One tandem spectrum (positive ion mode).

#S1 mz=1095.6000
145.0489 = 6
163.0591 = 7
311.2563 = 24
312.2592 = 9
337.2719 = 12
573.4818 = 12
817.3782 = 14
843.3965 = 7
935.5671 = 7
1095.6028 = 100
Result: No confident formula. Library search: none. Eluted at 1139 s.

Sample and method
Organism: Nostoc punctiforme
Acquired on: Q Exactive
Study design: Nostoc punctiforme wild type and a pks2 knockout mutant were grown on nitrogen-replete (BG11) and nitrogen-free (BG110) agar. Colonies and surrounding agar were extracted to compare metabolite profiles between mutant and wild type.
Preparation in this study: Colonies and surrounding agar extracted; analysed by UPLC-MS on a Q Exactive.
Extract: agar surrounding colonies
Genotype: pks2 knockout
Strain: ATCC 29133 (PCC 73102)
Study: Nostoc punctiforme ATCC 29133
